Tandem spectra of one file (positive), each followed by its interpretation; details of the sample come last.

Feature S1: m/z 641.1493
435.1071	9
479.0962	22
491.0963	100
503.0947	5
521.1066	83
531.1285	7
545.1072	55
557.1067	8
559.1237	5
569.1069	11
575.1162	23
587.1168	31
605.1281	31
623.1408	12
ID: Ion C31H29O15+, likely [M+H]+ of C31H28O15; structure open. (p = 0.86). RT = 5.0 min.
Peaks: m/z 435.1071 C24H19O8+; m/z 479.0962 C25H19O10+; m/z 491.0963 C26H19O10+; m/z 521.1066 C27H21O11+; m/z 531.1285 C29H23O10+; m/z 545.1072 C29H21O11+; m/z 557.1067 C30H21O11+; m/z 559.1237 C30H23O11+; m/z 569.1069 C31H21O11+; m/z 575.1162 C30H23O12+; m/z 587.1168 C31H23O12+; m/z 605.1281 C31H25O13+; m/z 623.1408 C31H27O14+

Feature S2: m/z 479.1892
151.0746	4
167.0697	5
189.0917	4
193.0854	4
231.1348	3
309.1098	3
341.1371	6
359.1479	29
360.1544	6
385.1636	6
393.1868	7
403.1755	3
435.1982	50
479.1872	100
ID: Best ion formula, uncertain: C22H32NaO10+. (p = 0.79). RT = 5.1 min.
Peaks: m/z 151.0746 C9H11O2+; m/z 167.0697 C9H11O3+; m/z 189.0917 C12H13O2+; m/z 193.0854 C11H13O3+; m/z 231.1348 C13H20NaO2+; m/z 360.1544 C18H25NaO6+•; m/z 393.1868 C19H30NaO7+; m/z 403.1755 C22H27O7+; m/z 435.1982 C21H32NaO8+; m/z 479.1872 precursor

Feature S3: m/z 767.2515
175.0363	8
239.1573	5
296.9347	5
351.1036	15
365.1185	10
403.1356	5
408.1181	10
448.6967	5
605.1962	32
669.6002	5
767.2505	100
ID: Ion C37H44NaO16+, likely [M+Na]+ of C37H44O16; structure open. Likely class: 2-arylbenzofuran flavonoids. This scan alone may not settle the call. (p = 0.89). RT = 5.1 min.
Peaks: m/z 175.0363 C8H8NaO3+; m/z 296.9347 C4H2NaO14+; m/z 365.1185 C25H17O3+; m/z 403.1356 C19H24NaO8+; m/z 408.1181 C21H21NaO7+•; m/z 767.2505 precursor

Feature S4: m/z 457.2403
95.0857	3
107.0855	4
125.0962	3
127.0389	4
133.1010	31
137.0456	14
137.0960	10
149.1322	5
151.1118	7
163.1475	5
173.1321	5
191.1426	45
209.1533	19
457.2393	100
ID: Best ion formula, uncertain: C21H38NaO9+. Another ion of the same compound would help confirm this. (p = 0.76). RT = 5.1 min.
Peaks: m/z 95.0857 C7H11+; m/z 107.0855 C8H11+; m/z 125.0962 C8H13O+; m/z 127.0389 C6H7O3+; m/z 133.1010 C10H13+; m/z 137.0456 C4H9O5+; m/z 137.0960 C9H13O+; m/z 149.1322 C11H17+; m/z 151.1118 C10H15O+; m/z 163.1475 C12H19+; m/z 173.1321 C13H17+; m/z 191.1426 C13H19O+; m/z 209.1533 C13H21O2+; m/z 457.2393 precursor

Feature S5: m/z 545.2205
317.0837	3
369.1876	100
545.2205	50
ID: Best ion formula, uncertain: C23H38NaO13+. Another ion of the same compound would help confirm this. (p = 0.70). RT = 5.2 min.
Peaks: m/z 369.1876 C17H30NaO7+; m/z 545.2205 precursor

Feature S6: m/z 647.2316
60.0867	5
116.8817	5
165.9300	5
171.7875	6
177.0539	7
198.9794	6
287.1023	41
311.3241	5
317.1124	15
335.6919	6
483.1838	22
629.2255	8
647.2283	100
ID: The ion is C30H40NaO14+. Another ion of the same compound would help confirm this. RT = 5.2 min

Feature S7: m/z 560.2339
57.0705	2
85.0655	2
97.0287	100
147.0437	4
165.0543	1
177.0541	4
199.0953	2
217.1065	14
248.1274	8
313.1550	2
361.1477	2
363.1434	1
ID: Best ion formula, uncertain: C25H38NO13+. (p = 0.70). RT = 5.2 min.
Peaks: m/z 97.0287 C5H5O2+; m/z 147.0437 C9H7O2+; m/z 217.1065 C10H17O5+; m/z 248.1274 C14H18NO3+

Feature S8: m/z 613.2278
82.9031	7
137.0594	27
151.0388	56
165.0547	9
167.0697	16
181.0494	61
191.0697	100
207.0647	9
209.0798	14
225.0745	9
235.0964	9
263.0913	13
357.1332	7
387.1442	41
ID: Ion C32H37O12+, likely [M+H]+ of C32H36O12; structure open. Likely class: Furanoid lignans. (p = 0.87). RT = 5.3 min.
Peaks: m/z 137.0594 C8H9O2+; m/z 151.0388 C8H7O3+; m/z 165.0547 C9H9O3+; m/z 167.0697 C9H11O3+; m/z 181.0494 C9H9O4+; m/z 191.0697 C11H11O3+; m/z 207.0647 C11H11O4+; m/z 235.0964 C13H15O4+; m/z 263.0913 C14H15O5+; m/z 357.1332 C20H21O6+; m/z 387.1442 C21H23O7+

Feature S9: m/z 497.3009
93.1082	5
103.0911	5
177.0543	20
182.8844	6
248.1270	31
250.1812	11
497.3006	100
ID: Best ion formula, uncertain: C29H41N2O5+. RT = 5.3 min

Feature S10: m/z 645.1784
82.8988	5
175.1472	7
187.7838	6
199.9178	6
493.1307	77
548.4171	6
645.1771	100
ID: Best ion formula, uncertain: C29H34NaO15+. (p = 0.74). RT = 5.3 min.
Peaks: m/z 493.1307 C21H26NaO12+; m/z 645.1771 precursor

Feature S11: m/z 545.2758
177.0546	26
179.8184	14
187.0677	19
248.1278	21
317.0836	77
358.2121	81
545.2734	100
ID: Best ion formula, uncertain: C27H43O11+. The selected precursor is its M+2 isotope peak. RT = 5.3 min

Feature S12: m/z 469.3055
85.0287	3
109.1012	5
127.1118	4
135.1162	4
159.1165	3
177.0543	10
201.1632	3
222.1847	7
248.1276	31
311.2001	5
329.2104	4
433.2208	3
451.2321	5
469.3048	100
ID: Low-mass fragments fit 159.1165 C12H15+, 135.1162 C10H15+, 109.1012 C8H13+, 85.0287 C4H5O2+. Tentative formulas, best first: C28H41N2O4+ (score 0.39, explains 83%). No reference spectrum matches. RT = 5.5 min

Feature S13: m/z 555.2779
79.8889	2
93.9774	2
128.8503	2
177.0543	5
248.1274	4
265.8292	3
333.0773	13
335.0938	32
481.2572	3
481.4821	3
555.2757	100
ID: Ion C26H44NaO11+, likely [M+Na]+ of C26H44O11; structure open. This scan alone may not settle the call. (p = 0.92). RT = 5.5 min.
Peaks: m/z 177.0543 C10H9O3+; m/z 335.0938 C11H20NaO10+; m/z 555.2757 precursor

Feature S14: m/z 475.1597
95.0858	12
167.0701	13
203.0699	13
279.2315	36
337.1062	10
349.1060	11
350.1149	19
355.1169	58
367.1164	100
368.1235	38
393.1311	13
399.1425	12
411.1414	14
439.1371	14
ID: Best ion formula, uncertain: C24H27O10+. (p = 0.76). RT = 5.5 min.
Peaks: m/z 95.0858 C7H11+; m/z 167.0701 C9H11O3+; m/z 203.0699 C12H11O3+; m/z 337.1062 C20H17O5+; m/z 349.1060 C21H17O5+; m/z 350.1149 C21H18O5+•; m/z 355.1169 C20H19O6+; m/z 367.1164 C21H19O6+; m/z 399.1425 C22H23O7+; m/z 439.1371 C24H23O8+

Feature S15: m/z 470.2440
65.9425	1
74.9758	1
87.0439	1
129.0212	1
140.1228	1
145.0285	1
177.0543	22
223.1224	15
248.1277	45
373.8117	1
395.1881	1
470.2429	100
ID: Tentative formulas, best first: C29H32N3O3+ (score 0.41, explains 85%). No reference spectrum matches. RT = 5.6 min

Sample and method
Organism: Celtis occidentalis
Mass spectrometer: Orbitrap Fusion
Study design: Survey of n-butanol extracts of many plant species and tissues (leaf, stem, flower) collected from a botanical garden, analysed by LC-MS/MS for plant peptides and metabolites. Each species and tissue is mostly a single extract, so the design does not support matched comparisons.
Material: stem
Setting: botanical garden, adult live plants
Dataset: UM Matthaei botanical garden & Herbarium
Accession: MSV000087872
